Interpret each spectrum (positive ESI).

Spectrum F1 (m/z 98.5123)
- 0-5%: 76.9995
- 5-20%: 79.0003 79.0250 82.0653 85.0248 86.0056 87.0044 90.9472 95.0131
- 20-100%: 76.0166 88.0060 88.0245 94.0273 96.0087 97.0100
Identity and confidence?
No annotation. Eluted at 5.3 min.

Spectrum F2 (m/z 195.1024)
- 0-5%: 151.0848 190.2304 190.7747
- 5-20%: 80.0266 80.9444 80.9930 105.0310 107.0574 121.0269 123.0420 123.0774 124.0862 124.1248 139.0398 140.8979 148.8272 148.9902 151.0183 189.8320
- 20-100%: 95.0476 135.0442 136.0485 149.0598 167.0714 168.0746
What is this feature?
C11H15O3+; most likely C11H14O3 as [M+H]+. No structure assigned. Estimated probability 0.82. Eluted at 4.5 min.
Peaks: 167.0714 C9H11O3+ (loss of C2H4) | 149.0598 C9H9O2+ (loss of C2H6O) | 139.0398 C7H7O3+ (loss of C4H8) | 135.0442 C8H7O2+ (loss of C3H8O)
Chance of each structure for C11H14O3 [M+H]+: Ethyl 4-ethoxybenzoate, CCOC(=O)c1ccc(OCC)cc1 (0.13) | Butyl paraben, CCCCOC(=O)c1ccc(O)cc1 (0.06) | ethyl 3-ethoxybenzoate, CCOC(=O)c1cccc(OCC)c1 (0.03) | none of these (0.78)

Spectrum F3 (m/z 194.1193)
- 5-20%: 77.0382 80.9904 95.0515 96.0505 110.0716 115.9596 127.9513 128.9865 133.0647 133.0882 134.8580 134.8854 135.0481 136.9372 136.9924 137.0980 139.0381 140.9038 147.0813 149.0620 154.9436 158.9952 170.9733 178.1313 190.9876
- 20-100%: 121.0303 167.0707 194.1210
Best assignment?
Mass differences fit C2H7N to 149.0620. Eluted at 4.5 min.

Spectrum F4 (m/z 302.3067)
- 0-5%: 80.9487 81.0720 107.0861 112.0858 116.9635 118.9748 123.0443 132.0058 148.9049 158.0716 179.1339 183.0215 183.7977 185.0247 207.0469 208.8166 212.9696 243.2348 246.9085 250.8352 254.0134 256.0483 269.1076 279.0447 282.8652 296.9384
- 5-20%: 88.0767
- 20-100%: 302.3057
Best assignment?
Best ion formula, uncertain: C18H40NO2+. Eluted at 4.5 min.

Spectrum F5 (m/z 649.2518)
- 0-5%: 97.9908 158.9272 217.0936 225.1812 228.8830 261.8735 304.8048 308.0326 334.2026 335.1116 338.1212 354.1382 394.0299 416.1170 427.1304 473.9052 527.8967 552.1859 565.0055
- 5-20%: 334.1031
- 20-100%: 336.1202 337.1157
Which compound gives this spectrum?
Best ion formula, uncertain: C36H38N2NaO8+. This scan alone may not settle the call. Estimated probability 0.90. Eluted at 4.5 min.
Peaks: 337.1157 C17H18N2NaO4+ | 336.1202 C18H19NNaO4+

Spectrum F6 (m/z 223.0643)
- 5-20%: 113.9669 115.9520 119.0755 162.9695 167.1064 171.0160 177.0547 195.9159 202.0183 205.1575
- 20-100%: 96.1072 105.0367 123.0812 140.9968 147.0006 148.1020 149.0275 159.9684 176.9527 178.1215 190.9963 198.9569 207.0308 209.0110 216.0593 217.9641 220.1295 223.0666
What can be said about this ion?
Best ion formula, uncertain: C9H19S3+. This scan alone may not settle the call. Much of the strong signal is not assigned to this ion. Eluted at 4.8 min.

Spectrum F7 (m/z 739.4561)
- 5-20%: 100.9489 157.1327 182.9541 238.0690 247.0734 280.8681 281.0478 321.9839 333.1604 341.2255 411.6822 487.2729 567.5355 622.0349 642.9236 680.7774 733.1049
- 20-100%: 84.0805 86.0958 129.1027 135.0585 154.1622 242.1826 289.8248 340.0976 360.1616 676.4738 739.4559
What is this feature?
Unknown. Eluted at 5.0 min.

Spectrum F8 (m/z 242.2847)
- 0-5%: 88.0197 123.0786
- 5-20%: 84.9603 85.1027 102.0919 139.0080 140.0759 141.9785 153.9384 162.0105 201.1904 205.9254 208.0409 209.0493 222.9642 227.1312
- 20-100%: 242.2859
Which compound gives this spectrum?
Best ion formula, uncertain: C16H36N+. Eluted at 5.2 min.

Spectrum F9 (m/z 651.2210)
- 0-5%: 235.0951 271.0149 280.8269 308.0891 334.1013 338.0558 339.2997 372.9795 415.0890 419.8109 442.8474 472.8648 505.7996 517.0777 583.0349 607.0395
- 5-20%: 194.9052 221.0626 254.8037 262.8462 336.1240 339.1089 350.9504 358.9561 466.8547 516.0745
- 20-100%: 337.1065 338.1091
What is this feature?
Best ion formula, uncertain: C36H36NaO10+. This scan alone may not settle the call. Estimated probability 0.75. Eluted at 4.8 min.
Peaks: 221.0626 C6H14NaO7+

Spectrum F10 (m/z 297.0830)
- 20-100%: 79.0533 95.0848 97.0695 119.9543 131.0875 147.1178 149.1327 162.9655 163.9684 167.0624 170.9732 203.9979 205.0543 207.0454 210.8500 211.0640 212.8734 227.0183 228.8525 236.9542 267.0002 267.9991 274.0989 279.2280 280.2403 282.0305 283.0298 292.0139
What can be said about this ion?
No confident match or formula. Eluted at 4.9 min.

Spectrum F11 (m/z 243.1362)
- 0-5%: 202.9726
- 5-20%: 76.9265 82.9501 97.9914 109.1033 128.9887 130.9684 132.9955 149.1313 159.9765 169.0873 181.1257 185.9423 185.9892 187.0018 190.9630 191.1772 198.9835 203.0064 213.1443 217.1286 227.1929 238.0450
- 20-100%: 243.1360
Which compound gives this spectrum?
Best ion formula, uncertain: C14H20NaO2+. This ion alone may not settle the call. Eluted at 5.1 min.

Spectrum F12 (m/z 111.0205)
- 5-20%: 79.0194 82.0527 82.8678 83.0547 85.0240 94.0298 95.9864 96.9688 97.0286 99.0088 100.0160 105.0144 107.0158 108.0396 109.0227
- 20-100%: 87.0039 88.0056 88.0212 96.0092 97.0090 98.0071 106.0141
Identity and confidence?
Unknown. Eluted at 4.9 min.

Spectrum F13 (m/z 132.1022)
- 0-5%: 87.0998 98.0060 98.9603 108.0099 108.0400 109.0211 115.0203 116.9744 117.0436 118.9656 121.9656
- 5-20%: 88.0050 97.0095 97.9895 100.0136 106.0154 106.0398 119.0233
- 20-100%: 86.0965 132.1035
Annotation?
C6H14NO2+; most likely C6H13NO2 as [M+H]+. No structure assigned. Class: Carboxylic acids and derivatives. This scan alone may not settle the call. Estimated probability 0.87. Eluted at 4.7 min.
Peaks: 132.1035 C6H14NO2+ (precursor) | 86.0965 C5H12N+ (loss of CH2O2)
Chance of each structure for C6H13NO2 [M+H]+: Isoleucine, CCC(C)C(N)C(=O)O (0.07) | Leucine, CC(C)CC(N)C(=O)O (0.05) | 2-(propylamino)propanoic acid, CCCNC(C)C(=O)O (0.04) | none of these (0.84)

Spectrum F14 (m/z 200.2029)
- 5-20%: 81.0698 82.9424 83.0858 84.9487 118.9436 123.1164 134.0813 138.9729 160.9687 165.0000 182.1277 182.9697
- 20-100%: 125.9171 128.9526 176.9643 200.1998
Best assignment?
Not annotated. Eluted at 5.0 min.

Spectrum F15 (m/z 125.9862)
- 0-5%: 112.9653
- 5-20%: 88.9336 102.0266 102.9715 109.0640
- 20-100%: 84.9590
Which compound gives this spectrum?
Likely inorganic or metal-containing ion. Estimated probability 0.80. Eluted at 4.5 min.

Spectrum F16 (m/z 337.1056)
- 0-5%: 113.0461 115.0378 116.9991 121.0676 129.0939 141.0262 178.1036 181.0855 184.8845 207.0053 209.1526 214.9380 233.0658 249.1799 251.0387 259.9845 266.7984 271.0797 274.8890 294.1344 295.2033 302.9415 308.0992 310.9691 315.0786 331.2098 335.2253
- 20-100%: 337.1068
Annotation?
Best ion formula, uncertain: C18H18NaO5+. This ion alone may not settle the call. Eluted at 4.8 min.

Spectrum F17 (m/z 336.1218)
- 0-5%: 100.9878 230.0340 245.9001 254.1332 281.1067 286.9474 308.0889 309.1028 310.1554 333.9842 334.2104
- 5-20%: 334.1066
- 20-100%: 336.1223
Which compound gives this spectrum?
Ranked ion formulas (unconfirmed): C18H19NNaO4+, score 0.14. Eluted at 4.5 min.

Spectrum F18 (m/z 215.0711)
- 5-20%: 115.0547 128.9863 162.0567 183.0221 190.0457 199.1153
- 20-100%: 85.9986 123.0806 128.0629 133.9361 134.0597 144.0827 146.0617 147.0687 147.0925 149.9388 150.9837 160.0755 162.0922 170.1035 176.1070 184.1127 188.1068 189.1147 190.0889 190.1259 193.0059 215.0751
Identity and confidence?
No annotation. Eluted at 4.4 min.

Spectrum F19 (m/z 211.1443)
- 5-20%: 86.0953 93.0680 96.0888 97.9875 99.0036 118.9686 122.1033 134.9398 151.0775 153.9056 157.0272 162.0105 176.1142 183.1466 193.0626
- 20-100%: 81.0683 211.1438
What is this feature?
Best ion formula, uncertain: C11H19N2O2+. Much of the strong signal is not assigned to this ion. Eluted at 4.6 min.

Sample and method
Mass spectrometer: maXis
Preparation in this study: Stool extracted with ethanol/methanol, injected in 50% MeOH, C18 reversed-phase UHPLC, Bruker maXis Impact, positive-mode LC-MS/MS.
Run type: pooled QC
Title: CMI - UVA Fecal Metabolomics 10.11.2018
MassIVE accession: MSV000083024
